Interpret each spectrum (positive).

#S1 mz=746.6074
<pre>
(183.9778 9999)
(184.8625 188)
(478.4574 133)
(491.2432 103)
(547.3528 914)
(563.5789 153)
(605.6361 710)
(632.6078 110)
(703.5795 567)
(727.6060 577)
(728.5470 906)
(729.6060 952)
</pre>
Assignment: Ion formula probably C42H85NO7P+. This scan alone may not settle the call. RT = 4595 s

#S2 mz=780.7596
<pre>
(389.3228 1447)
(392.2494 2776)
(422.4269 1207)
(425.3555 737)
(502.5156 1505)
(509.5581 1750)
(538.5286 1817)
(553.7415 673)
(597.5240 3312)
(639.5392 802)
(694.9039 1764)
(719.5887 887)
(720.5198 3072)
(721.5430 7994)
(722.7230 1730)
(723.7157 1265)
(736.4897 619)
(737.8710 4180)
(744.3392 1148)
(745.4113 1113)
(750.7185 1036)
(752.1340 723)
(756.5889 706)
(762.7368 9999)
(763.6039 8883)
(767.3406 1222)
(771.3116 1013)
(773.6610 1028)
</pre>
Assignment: Ion formula probably C53H98NO2+. RT = 4569 s

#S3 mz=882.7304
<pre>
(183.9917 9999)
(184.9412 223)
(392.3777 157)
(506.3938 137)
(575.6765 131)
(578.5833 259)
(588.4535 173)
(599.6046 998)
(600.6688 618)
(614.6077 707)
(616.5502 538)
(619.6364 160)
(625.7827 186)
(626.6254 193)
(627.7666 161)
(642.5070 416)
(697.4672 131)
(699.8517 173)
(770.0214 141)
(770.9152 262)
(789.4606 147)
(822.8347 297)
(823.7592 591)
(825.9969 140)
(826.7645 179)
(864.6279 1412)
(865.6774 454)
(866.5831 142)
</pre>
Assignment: Ion formula probably C52H101NO7P+. This scan alone may not settle the call. Estimated probability 0.72. RT = 4571 s.
Peak formulas, by exact mass: 614.6077 = C38H80NO4+ | 183.9917 = C7H5O4P+•

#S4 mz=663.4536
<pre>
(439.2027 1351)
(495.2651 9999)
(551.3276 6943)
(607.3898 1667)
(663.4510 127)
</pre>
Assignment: [M+H]+ of C42H63O4P, probably Tris(2,4-di-tert-butylphenyl)phosphate, CC(C)(C)c1ccc(OP(=O)(Oc2ccc(C(C)(C)C)cc2C(C)(C)C)Oc2ccc(C(C)(C)C)cc2C(C)(C)C)c(C(C)(C)C)c1. Class: Organic phosphoric acids and derivatives. Estimated probability 0.80. RT = 4562 s.
Peak formulas, by exact mass: 663.4510 = C42H64O4P+ (precursor) | 607.3898 = C38H56O4P+ | 551.3276 = C34H48O4P+ | 495.2651 = C30H40O4P+ | 439.2027 = C26H32O4P+
Candidates for C42H63O4P [M+H]+, with the chance of each: 0.80 Tris(2,4-di-tert-butylphenyl)phosphate, CC(C)(C)c1ccc(OP(=O)(Oc2ccc(C(C)(C)C)cc2C(C)(C)C)Oc2ccc(C(C)(C)C)cc2C(C)(C)C)c(C(C)(C)C)c1 | 0.04 tris(3,5-ditert-butylphenyl) phosphate, CC(C)(C)c1cc(OP(=O)(Oc2cc(C(C)(C)C)cc(C(C)(C)C)c2)Oc2cc(C(C)(C)C)cc(C(C)(C)C)c2)cc(C(C)(C)C)c1 | 0.16 none of these

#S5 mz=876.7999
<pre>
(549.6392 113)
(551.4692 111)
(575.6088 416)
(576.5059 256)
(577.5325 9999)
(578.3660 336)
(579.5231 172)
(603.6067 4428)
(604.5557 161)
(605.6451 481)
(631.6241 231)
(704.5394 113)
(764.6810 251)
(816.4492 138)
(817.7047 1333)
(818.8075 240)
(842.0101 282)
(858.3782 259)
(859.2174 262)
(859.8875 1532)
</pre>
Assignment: Ion formula probably C55H106NO6+. This scan alone may not settle the call. RT = 4534 s

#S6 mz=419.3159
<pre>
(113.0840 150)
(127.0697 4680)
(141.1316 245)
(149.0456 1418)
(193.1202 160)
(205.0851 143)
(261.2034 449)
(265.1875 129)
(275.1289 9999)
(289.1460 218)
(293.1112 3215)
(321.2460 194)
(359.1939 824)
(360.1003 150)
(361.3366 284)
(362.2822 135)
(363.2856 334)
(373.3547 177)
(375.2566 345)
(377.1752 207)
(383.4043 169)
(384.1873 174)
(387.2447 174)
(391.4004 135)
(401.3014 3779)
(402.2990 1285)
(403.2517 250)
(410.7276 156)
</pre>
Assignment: Ion formula probably C26H43O4+. This scan alone may not settle the call. Some main peaks are unassigned, so the spectrum may be mixed. RT = 4549 s

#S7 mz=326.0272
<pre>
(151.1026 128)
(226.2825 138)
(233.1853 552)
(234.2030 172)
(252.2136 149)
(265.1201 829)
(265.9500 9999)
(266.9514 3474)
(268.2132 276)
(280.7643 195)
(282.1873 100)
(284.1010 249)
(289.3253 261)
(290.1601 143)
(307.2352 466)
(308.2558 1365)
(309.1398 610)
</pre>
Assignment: Likely inorganic or metal-containing ion. This scan alone may not settle the call. Estimated probability 0.78. RT = 4572 s

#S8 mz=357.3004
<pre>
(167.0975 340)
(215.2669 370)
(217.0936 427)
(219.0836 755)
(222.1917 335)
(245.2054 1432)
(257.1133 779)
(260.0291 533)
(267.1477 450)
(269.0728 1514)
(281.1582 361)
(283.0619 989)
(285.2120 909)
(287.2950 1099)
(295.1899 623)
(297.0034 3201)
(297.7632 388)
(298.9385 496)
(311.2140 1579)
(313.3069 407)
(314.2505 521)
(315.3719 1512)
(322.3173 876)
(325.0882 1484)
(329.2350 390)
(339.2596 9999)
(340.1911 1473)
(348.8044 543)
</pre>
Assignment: Ion formula probably C21H41O4+. This scan alone may not settle the call. Some main peaks are unassigned, so the spectrum may be mixed. RT = 4597 s

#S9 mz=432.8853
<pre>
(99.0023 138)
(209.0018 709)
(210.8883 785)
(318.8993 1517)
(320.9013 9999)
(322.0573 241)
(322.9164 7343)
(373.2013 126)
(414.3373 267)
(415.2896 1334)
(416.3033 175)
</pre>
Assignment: Likely inorganic or metal-containing ion. This scan alone may not settle the call. Estimated probability 0.78. RT = 4592 s

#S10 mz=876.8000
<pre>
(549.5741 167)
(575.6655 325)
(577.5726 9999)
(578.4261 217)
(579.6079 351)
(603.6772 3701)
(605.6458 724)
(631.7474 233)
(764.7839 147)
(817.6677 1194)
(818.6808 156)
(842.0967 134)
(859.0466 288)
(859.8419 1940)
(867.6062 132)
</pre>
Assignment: Ion formula probably C55H106NO6+. RT = 4599 s

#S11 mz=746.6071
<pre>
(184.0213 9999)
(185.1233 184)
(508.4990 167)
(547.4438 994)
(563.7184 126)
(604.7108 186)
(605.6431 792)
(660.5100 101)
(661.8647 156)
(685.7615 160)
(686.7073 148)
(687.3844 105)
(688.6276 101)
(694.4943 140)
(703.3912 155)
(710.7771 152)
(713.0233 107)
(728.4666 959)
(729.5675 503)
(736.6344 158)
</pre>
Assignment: Ion formula probably C42H85NO7P+. This scan alone may not settle the call. Some main peaks are unassigned, so the spectrum may be mixed. RT = 4532 s

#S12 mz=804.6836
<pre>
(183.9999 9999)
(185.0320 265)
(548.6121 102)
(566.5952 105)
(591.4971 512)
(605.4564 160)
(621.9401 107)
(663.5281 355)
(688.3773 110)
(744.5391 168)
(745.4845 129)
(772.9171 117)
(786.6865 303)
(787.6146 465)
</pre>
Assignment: Ion formula probably C46H95NO7P+. This scan alone may not settle the call. Estimated probability 0.72. RT = 4542 s.
Peak formulas, by exact mass: 183.9999 = C3H7NO6P+

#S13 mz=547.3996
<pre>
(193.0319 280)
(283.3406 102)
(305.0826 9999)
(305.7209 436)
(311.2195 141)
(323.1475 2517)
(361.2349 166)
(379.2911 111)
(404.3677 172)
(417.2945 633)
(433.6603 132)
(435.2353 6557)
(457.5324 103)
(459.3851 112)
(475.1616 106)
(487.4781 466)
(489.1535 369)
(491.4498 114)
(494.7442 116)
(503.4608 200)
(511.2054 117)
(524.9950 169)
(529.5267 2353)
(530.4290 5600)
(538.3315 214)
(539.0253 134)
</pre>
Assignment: Ion formula C33H55O6+; adduct and structure open. This scan alone may not settle the call. Some main peaks are unassigned, so the spectrum may be mixed. RT = 4581 s

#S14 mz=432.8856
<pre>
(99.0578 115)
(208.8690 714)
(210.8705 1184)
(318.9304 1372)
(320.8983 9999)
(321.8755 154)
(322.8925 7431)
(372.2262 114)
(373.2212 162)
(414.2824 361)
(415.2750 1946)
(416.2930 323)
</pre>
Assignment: Likely inorganic or metal-containing ion. Estimated probability 0.80. RT = 4530 s

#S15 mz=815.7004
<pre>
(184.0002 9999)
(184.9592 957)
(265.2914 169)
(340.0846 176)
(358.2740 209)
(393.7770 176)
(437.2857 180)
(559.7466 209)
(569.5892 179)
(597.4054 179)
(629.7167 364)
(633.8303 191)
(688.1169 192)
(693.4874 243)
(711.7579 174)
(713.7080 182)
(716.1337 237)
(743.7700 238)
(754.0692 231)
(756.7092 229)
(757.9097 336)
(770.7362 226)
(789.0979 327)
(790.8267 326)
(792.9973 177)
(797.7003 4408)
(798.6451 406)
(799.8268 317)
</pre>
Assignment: A weak lead: PE-Cer 45:1;O2, C47H95N2O6P, [M+H]+. Estimated probability 0.58. RT = 4546 s.
Peak formulas, by exact mass: 184.0002 = C3H7NO6P+

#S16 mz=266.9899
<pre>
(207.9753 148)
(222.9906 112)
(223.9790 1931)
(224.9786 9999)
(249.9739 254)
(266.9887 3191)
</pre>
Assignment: Likely inorganic or metal-containing ion. Estimated probability 0.80. RT = 4555 s

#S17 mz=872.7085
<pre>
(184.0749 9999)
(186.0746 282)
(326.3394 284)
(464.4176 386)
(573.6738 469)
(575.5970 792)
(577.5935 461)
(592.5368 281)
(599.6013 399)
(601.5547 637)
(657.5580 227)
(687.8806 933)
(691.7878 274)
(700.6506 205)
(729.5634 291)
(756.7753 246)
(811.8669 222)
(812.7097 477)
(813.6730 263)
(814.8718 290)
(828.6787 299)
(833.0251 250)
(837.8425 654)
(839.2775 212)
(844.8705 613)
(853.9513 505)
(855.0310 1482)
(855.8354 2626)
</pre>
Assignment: C50H99NO8P+; most likely C50H98NO8P as [M+H]+. No structure assigned. Estimated probability 0.74. RT = 4580 s.
Peak formulas, by exact mass: 601.5547 = C40H73O3+ | 577.5935 = C39H77O2+ | 184.0749 = C12H10NO+

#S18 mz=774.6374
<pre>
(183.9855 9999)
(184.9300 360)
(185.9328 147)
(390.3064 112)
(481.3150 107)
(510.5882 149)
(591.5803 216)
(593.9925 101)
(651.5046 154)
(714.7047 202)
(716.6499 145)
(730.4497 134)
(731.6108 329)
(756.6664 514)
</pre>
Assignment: Ion formula C44H89NO7P+; adduct and structure open. This scan alone may not settle the call. Some main peaks are unassigned, so the spectrum may be mixed. RT = 4565 s

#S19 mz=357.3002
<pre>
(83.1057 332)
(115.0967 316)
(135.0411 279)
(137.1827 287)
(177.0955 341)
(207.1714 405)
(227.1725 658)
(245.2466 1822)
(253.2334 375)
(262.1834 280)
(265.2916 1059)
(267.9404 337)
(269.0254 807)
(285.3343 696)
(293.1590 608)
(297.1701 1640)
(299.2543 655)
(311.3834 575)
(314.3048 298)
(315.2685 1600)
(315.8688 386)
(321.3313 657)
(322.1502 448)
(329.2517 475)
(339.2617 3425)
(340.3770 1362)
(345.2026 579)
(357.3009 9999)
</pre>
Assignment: Ion formula C21H41O4+; adduct and structure open. This scan alone may not settle the call. RT = 4537 s

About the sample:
Sample origin: Homo sapiens
MS platform: LTQ Orbitrap Velos
Extract: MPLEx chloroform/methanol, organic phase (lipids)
Material: cultured lung cells, lipid extract
Method: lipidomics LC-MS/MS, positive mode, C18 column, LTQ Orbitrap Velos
Strain: Calu-3
Treatment: mock infection
Time: 36 h
Title: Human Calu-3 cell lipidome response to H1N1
Keywords: omics, lipidomics, H7N9
